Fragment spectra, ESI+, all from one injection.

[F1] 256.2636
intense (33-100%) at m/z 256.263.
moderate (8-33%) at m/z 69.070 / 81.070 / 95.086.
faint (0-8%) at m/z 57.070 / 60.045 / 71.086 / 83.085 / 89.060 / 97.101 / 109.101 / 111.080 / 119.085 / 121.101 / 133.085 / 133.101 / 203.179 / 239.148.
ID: C16H34NO+; most likely C16H33NO as [M+H]+. No structure assigned. Retention 8.1 min.
Peak assignments: 57.070 C4H9+; 60.045 C2H6NO+; 69.070 C5H9+; 71.086 C5H11+; 81.070 C6H9+; 83.085 C6H11+; 95.086 C7H11+; 97.101 C7H13+; 109.101 C8H13+; 111.080 C7H11O+; 256.263 C16H34NO+ precursor

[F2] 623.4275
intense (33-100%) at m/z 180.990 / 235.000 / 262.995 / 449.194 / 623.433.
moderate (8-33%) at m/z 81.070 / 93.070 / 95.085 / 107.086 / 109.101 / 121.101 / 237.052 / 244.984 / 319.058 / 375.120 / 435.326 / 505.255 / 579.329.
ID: Low-mass fragments fit 109.101 C8H13+, 107.086 C8H11+, 95.085 C7H11+, 93.070 C7H9+, 81.070 C6H9+. Formula: undetermined. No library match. Retention 8.2 min.

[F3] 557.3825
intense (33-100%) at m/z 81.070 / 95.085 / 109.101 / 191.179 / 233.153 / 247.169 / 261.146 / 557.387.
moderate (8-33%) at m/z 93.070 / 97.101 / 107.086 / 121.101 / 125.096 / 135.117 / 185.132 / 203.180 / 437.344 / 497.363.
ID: Formula candidates: C34H53O6+ 0.59. Assuming C34H53O6+: fragments: 497.363 C32H49O4+, 247.169 C16H23O2+, 233.153 C15H21O2+, 203.180 C15H23+, 191.179 C14H23+, 185.132 C14H17+, 135.117 C10H15+, 109.101 C8H13+, 107.086 C8H11+, 97.101 C7H13+, 95.085 C7H11+, 93.070 C7H9+, 81.070 C6H9+. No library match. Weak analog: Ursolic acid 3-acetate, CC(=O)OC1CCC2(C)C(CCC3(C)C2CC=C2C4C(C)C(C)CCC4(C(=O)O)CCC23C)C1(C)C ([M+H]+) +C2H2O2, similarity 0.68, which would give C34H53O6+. Retention 8.1 min.

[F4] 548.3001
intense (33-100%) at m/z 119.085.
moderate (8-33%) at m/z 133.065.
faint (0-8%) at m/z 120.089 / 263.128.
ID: Formula candidates: C33H42NO6+ 0.81. Assuming C33H42NO6+: main product ions: 263.128 C15H19O4+, 133.065 C9H9O+, 119.085 C9H11+. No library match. Retention 8.2 min.

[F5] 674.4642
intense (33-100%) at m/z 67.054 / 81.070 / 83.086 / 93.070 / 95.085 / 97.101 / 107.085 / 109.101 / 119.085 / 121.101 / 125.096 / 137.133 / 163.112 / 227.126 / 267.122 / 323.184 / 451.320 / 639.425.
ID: Best ion formula, uncertain: C39H64NO8+. Retention 8.1 min.
Peak assignments: 67.054 C5H7+; 81.070 C6H9+; 83.086 C6H11+; 93.070 C7H9+; 95.085 C7H11+; 97.101 C7H13+; 107.085 C8H11+; 109.101 C8H13+; 119.085 C9H11+; 137.133 C10H17+; 163.112 C11H15O+; 267.122 C14H19O5+; 323.184 C18H27O5+; 451.320 C30H43O3+; 639.425 C39H59O7+ (loss of H2O + NH3)

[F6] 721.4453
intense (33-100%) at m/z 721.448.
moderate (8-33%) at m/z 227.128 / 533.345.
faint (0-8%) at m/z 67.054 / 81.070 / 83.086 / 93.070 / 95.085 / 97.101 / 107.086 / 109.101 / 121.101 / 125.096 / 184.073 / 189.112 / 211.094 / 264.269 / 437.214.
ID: Low-mass fragments fit 109.101 C8H13+, 107.086 C8H11+, 97.101 C7H13+, 95.085 C7H11+, 93.070 C7H9+, 83.086 C6H11+, 81.070 C6H9+, 67.054 C5H7+. Formula: undetermined. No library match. Retention 8.2 min.

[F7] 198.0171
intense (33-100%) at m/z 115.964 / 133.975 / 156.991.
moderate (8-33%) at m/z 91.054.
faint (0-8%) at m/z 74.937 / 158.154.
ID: Formula: undetermined. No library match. Retention 8.1 min.

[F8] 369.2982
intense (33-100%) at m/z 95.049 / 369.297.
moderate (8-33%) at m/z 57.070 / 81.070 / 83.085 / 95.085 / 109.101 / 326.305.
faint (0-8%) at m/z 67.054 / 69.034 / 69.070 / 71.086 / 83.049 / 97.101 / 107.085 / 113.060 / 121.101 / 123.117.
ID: Low-mass fragments fit 123.117 C9H15+, 109.101 C8H13+, 97.101 C7H13+, 95.085 C7H11+, 95.049 C6H7O+, 83.085 C6H11+, 81.070 C6H9+, 71.086 C5H11+, 69.070 C5H9+, 67.054 C5H7+, 57.070 C4H9+. Formula: undetermined. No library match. Retention 8.1 min.

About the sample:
Source given for the study: built environment
Instrument: Q Exactive
Method: C18 positive ESI Q Exactive Plus
Extract: 50% ethanol
Title: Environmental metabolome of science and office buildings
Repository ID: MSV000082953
